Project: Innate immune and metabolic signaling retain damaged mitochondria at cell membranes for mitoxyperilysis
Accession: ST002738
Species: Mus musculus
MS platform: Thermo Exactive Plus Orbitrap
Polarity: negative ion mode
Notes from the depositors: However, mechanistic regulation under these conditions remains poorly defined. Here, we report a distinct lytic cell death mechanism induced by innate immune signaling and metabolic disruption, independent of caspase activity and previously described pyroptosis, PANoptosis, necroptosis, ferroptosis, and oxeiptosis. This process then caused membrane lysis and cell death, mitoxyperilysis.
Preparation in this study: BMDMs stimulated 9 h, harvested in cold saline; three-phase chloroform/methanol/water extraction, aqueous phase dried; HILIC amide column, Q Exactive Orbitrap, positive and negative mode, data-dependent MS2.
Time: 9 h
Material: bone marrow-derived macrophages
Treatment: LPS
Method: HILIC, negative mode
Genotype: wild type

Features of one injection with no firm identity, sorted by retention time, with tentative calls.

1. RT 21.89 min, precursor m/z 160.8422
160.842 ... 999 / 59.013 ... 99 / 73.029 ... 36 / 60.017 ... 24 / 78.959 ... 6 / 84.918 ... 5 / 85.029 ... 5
Unassigned.

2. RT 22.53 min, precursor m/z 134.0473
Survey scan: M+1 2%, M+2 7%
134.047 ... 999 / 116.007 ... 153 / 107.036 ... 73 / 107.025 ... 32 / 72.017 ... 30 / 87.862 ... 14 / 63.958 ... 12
Composition C5H4N5-; not identified further.

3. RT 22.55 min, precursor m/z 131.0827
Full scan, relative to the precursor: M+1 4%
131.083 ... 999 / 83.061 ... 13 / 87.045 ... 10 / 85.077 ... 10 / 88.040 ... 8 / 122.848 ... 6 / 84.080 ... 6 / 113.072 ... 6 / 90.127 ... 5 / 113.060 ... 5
Composition C5H11N2O2-; not identified further. A better scan would help confirm this.

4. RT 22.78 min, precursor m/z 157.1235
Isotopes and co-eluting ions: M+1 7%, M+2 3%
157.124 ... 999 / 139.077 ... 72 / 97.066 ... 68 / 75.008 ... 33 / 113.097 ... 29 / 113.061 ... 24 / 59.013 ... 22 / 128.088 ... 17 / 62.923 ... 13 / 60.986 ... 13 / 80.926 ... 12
Tentative composition C9H17O2-. This spectrum alone may not be enough to confirm it.

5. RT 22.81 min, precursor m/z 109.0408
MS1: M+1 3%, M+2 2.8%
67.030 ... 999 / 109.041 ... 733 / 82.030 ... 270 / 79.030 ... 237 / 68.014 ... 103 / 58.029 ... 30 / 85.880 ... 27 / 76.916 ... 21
Ion C5H5N2O-, likely [M-H]- of C5H6N2O; structure open. A better scan would help confirm this.
Possible structures for C5H6N2O [M-H]- (probability): N-[(Z)-2-cyanoethenyl]acetamide, CC(=O)NC=CC#N, p=0.45 | N-(1-cyanoethenyl)acetamide, C=C(C#N)NC(C)=O, p=0.11 | 1-Acetylimidazole, CC(=O)n1ccnc1, p=0.03 | something else, p=0.41

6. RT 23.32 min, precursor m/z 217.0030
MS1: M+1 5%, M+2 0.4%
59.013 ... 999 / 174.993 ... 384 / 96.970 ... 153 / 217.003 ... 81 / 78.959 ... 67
Candidate ion formulas, none certain: C4H11O6P2- (92% of fragment height). If right, neutral C4H12O6P2, [M-H]-. Assuming C4H11O6P2-: main product ions: 174.993 C2H9O5P2-, 78.959 O3P-, 59.013 C2H3O2-. Mass differences fit C2H2O to 174.993.

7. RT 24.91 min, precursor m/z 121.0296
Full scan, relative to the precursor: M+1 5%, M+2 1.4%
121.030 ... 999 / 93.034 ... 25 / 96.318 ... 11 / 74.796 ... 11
Composition C7H5O2-; not identified further. A better scan would help confirm this.

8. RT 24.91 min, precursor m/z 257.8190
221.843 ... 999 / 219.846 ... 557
Reads as inorganic or metal-containing ion.

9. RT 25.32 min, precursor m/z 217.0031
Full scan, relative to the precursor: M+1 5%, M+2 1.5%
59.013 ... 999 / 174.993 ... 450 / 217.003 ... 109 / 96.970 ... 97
Candidate ion formulas, none certain: C4H11O6P2- (100% of fragment height). Mass differences fit C2H2O to 174.993. Fragments with one fitting formula: 59.013 C2H3O2-.

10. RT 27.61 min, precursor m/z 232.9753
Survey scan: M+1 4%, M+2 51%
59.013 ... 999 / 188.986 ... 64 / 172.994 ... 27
Candidate ion formulas, none certain: C7H5O7S- (83% of fragment height). Fragments with one fitting formula: 59.013 C2H3O2-.

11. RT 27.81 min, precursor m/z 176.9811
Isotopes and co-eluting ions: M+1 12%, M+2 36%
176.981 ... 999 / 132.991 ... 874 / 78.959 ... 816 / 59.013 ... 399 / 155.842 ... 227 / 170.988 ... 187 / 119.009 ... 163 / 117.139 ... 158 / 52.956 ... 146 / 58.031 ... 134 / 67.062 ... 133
Mass differences fit CO2 to 132.991.

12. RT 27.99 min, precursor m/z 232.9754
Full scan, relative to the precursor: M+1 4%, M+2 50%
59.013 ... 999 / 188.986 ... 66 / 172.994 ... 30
Candidate ion formulas, none certain: C7H5O7S- (75% of fragment height). Fragments with one fitting formula: 59.013 C2H3O2-.

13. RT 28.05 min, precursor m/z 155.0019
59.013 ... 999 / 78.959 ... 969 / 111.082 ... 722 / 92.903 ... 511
Tentative composition C3H7O5S-.

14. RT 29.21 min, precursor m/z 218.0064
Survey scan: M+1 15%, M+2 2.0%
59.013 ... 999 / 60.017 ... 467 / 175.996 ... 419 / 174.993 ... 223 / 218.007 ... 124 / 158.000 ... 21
Mass differences fit C2H2O to 175.996. Fragments with one fitting formula: 59.013 C2H3O2-.

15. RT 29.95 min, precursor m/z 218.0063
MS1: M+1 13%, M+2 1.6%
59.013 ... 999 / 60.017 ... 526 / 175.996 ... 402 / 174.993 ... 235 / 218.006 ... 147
Mass differences fit C2H2O to 175.996. Fragments with one fitting formula: 59.013 C2H3O2-.
